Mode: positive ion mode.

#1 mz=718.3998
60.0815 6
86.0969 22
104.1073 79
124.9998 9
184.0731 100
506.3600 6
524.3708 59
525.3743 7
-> Low-mass fragments fit 104.1073 C5H14NO+, 86.0969 C5H12N+. Often a marker: 104.1073 (choline); isomers are possible. RT 4.9 min.

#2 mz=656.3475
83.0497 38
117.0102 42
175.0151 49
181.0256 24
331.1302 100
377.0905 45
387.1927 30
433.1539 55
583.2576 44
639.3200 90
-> Low-mass fragments fit 83.0497 C5H7O+. RT 4.9 min.

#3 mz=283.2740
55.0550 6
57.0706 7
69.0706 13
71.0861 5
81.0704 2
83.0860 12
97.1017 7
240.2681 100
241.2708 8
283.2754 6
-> Ion C17H35N2O+, likely [M+H]+ of C17H34N2O; structure open. RT 4.9 min.

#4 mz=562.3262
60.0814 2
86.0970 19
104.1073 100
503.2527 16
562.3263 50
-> A weak lead: LPC 18:0, C26H54NO7P, [M+K]+. Confidence 0.56. RT 4.9 min.
Annotated peaks: m/z 86.0970 C5H12N+; m/z 104.1073 C5H14NO+; m/z 562.3263 precursor

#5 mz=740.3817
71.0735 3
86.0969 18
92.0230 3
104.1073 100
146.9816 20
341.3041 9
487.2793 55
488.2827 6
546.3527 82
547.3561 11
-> Low-mass fragments fit 104.1073 C5H14NO+, 86.0969 C5H12N+. Often a marker: 104.1073 (choline); isomers are possible. RT 4.9 min.

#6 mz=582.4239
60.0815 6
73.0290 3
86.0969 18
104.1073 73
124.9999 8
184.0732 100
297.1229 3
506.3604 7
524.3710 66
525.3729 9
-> Low-mass fragments fit 104.1073 C5H14NO+, 86.0969 C5H12N+, 60.0815 C3H10N+. Often a marker: 104.1073 (choline); isomers are possible. RT 4.9 min.

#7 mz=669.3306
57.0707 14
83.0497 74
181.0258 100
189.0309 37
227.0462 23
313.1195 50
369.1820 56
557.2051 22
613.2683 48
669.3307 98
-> Ion C34H55O9P2+, likely [M+H]+ of C34H54O9P2; structure open. Confidence 0.85. RT 4.9 min.
Ranked candidates for C34H54O9P2 [M+H]+: COP(=O)(OCC1(CO)COP(=O)(Oc2ccc(C(C)(C)C)cc2C(C)(C)C)OC1)Oc1ccc(C(C)(C)C)cc1C(C)(C)C (in silico) 0.19; none of these 0.81
Annotated peaks: m/z 57.0707 C4H9+; m/z 83.0497 C5H7O+; m/z 181.0258 C5H10O5P+; m/z 189.0309 C7H10O4P+; m/z 669.3307 precursor

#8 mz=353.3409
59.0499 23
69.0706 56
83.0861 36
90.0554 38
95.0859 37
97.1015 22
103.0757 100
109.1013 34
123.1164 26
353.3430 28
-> Ion C23H45O2+, likely [M+H]+ of C23H44O2; structure open. Confidence 0.76. RT 5.0 min.
Annotated peaks: m/z 59.0499 C3H7O+; m/z 69.0706 C5H9+; m/z 83.0861 C6H11+; m/z 95.0859 C7H11+; m/z 97.1015 C7H13+; m/z 103.0757 C5H11O2+; m/z 109.1013 C8H13+; m/z 123.1164 C9H15+; m/z 353.3430 precursor

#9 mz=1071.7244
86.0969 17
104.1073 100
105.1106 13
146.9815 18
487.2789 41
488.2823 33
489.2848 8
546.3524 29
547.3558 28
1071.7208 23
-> Tentative composition C52H108N2NaO14P2+. What was isolated is the M+2 isotope of that ion. Confidence 0.86. RT 5.0 min.

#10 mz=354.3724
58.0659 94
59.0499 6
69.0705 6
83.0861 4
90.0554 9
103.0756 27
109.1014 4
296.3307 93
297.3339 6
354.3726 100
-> Tentative composition C23H48NO+. A better scan would help confirm this. RT 5.0 min.

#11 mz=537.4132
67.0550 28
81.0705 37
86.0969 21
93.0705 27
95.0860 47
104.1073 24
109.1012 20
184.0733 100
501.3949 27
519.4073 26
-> Mass differences fit 2 H2O to 501.3949. Low-mass fragments fit 109.1012 C8H13+, 104.1073 C5H14NO+, 95.0860 C7H11+, 93.0705 C7H9+, 86.0969 C5H12N+, 81.0705 C6H9+. Often a marker: 104.1073 (choline); isomers are possible. RT 5.0 min.

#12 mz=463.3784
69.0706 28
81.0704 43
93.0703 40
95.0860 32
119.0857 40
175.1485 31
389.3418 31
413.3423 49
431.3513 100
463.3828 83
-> Low-mass fragments fit 119.0857 C9H11+, 95.0860 C7H11+, 93.0703 C7H9+, 81.0704 C6H9+, 69.0706 C5H9+. RT 5.1 min.

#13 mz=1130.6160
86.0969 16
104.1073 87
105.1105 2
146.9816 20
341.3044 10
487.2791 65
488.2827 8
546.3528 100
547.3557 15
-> Low-mass fragments fit 104.1073 C5H14NO+, 86.0969 C5H12N+. Often a marker: 104.1073 (choline); isomers are possible. RT 5.1 min.

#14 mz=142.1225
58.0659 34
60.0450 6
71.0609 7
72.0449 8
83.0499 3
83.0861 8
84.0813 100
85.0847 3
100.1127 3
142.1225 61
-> Ion C8H16NO+, likely [M+H]+ of C8H15NO; structure open. Confidence 0.72. RT 5.1 min.
Annotated peaks: m/z 58.0659 C3H8N+ loss of C5H8O; m/z 60.0450 C2H6NO+ loss of C6H10; m/z 72.0449 C3H6NO+ loss of C5H10; m/z 83.0861 C6H11+ loss of C2H5NO; m/z 84.0813 C5H10N+ loss of C3H6O; m/z 142.1225 precursor

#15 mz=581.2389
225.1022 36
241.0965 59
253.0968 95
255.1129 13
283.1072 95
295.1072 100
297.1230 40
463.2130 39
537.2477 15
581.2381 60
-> Tentative composition C33H33N4O6+. RT 5.1 min.

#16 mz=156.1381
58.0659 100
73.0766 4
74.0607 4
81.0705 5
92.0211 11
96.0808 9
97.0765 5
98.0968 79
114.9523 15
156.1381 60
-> Tentatively Triacetonamine, CC1(C)CC(=O)CC(C)(C)N1 (C9H17NO, [M+H]+). Confidence 0.65. RT 5.1 min.
Ranked candidates for C9H17NO [M+H]+: Triacetonamine, CC1(C)CC(=O)CC(C)(C)N1 0.65; none of these 0.35
Annotated peaks: m/z 58.0659 C3H8N+ loss of C6H10O; m/z 74.0607 C3H8NO+ loss of C6H10; m/z 81.0705 C6H9+ loss of C3H9NO; m/z 96.0808 C6H10N+ loss of C3H8O; m/z 98.0968 C6H12N+ loss of C3H6O; m/z 156.1381 precursor

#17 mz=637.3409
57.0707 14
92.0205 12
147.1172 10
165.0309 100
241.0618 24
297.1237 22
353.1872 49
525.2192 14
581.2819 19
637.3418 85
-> Mass differences fit C4H8 to 581.2819. Low-mass fragments fit 147.1172 C11H15+. RT 5.2 min.

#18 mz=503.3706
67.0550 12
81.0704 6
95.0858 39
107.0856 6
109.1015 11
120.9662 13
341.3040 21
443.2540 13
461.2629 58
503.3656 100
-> Low-mass fragments fit 109.1015 C8H13+, 107.0856 C8H11+, 95.0858 C7H11+, 81.0704 C6H9+, 67.0550 C5H7+. RT 5.2 min.

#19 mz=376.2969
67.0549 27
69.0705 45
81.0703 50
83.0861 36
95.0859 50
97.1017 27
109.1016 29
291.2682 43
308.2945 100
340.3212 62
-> Tentative composition C22H43KNO+. Another ion of the same compound would help confirm this. Confidence 0.78. RT 5.2 min.
Annotated peaks: m/z 67.0549 C5H7+; m/z 69.0705 C5H9+; m/z 81.0703 C6H9+; m/z 83.0861 C6H11+; m/z 95.0859 C7H11+; m/z 97.1017 C7H13+; m/z 109.1016 C8H13+; m/z 291.2682 C20H35O+ loss of C2H8KN

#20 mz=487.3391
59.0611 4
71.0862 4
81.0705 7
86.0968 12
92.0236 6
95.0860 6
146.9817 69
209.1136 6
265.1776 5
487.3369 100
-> Low-mass fragments fit 95.0860 C7H11+, 86.0968 C5H12N+, 81.0705 C6H9+, 71.0862 C5H11+, 59.0611 C2H7N2+. Often a marker: 86.0968 (leucine or isoleucine immonium); isomers are possible. RT 5.2 min.

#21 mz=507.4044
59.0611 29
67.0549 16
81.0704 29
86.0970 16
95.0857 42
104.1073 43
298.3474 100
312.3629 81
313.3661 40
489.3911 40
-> Low-mass fragments fit 104.1073 C5H14NO+, 95.0857 C7H11+, 86.0970 C5H12N+, 81.0704 C6H9+, 67.0549 C5H7+. Often a marker: 104.1073 (choline), 86.0970 (leucine or isoleucine immonium); isomers are possible. RT 5.2 min.

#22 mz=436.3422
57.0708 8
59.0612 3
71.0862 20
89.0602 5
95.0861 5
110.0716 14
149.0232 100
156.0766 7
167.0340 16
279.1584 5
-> Ion C26H46NO4+, likely [M+NH4]+ of C26H42O4; structure open. Class: Benzene and substituted derivatives. Confidence 0.89. RT 5.2 min.
Ranked candidates for C26H42O4 [M+NH4]+: Dinonyl phthalate, CCCCCCCCCOC(=O)c1ccccc1C(=O)OCCCCCCCCC 0.11; Octyl decyl phthalate, CCCCCCCCCCOC(=O)c1ccccc1C(=O)OCCCCCCCC 0.05; 1-O-heptyl 2-O-undecyl benzene-1,2-dicarboxylate, CCCCCCCCCCCOC(=O)c1ccccc1C(=O)OCCCCCCC 0.04; bis(2-ethylheptyl) benzene-1,2-dicarboxylate, CCCCCC(CC)COC(=O)c1ccccc1C(=O)OCC(CC)CCCCC 0.03; none of these 0.77
Annotated peaks: m/z 57.0708 C4H9+; m/z 71.0862 C5H11+; m/z 95.0861 C7H11+; m/z 149.0232 C8H5O3+; m/z 167.0340 C8H7O4+

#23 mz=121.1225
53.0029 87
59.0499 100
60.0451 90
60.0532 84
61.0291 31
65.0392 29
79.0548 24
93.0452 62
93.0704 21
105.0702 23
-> Unassigned. RT 5.2 min.

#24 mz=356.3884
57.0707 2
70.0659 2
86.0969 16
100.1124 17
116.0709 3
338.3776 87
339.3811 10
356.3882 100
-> Ion C23H50NO+, likely [M+H]+ of C23H49NO; structure open. RT 5.2 min.

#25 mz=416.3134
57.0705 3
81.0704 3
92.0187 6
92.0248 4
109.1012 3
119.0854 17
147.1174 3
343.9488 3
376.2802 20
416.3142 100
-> The ion is C24H43NNaO3+. Another ion of the same compound would help confirm this. RT 5.2 min.

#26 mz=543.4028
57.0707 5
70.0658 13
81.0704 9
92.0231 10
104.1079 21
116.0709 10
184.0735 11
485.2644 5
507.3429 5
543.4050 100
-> Low-mass fragments fit 116.0709 C5H10NO2+, 81.0704 C6H9+, 70.0658 C4H8N+. Often a marker: 70.0658 (proline immonium); isomers are possible. RT 5.2 min.

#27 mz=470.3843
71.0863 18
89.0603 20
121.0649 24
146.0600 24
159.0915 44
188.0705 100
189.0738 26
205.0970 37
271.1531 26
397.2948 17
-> The ion is C27H52NO5+. A better scan would help confirm this. RT 5.2 min.

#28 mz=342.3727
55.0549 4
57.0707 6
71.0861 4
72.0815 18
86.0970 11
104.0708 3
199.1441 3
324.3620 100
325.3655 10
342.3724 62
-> Ion C22H48NO+, likely [M+H]+ of C22H47NO; structure open. RT 5.2 min.

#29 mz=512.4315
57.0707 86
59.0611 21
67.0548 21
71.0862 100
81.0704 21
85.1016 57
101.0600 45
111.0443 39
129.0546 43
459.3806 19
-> Low-mass fragments fit 129.0546 C6H9O3+, 111.0443 C6H7O2+, 101.0600 C5H9O2+, 85.1016 C6H13+, 81.0704 C6H9+, 71.0862 C5H11+, 67.0548 C5H7+. RT 5.2 min.

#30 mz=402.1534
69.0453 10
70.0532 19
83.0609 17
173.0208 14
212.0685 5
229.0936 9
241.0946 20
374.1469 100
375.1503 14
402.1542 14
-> Low-mass fragments fit 83.0609 C4H7N2+, 69.0453 C3H5N2+. RT 5.2 min.

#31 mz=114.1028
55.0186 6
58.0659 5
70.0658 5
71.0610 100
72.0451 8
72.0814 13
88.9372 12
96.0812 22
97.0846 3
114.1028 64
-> Ion C5H12N3+, likely [M+H]+ of C5H11N3; structure open. Confidence 0.73. RT 5.2 min.
Annotated peaks: m/z 58.0659 C3H8N+ loss of C2H4N2; m/z 70.0658 C4H8N+ loss of CH4N2; m/z 71.0610 C3H7N2+ loss of C2H5N; m/z 72.0814 C4H10N+ loss of CH2N2; m/z 114.1028 precursor

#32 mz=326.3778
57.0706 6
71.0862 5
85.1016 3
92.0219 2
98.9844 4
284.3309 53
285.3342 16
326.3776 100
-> The ion is C22H48N+. RT 5.3 min.

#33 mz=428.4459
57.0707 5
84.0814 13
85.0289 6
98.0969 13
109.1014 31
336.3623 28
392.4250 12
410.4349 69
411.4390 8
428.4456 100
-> Ion C27H58NO2+, likely [M+H]+ of C27H57NO2; structure open. RT 5.3 min.

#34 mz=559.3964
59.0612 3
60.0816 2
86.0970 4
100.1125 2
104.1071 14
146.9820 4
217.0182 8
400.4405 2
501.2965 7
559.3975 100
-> Low-mass fragments fit 104.1071 C5H14NO+, 100.1125 C6H14N+, 86.0970 C5H12N+. Often a marker: 104.1071 (choline), 86.0970 (leucine or isoleucine immonium); isomers are possible. RT 5.3 min.

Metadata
Sample origin: Homo sapiens
Mass spectrometer: Q-Exactive MS
Study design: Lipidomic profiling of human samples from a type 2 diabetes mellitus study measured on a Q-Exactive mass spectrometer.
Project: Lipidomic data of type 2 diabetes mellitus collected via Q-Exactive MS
Tags: metabolomics
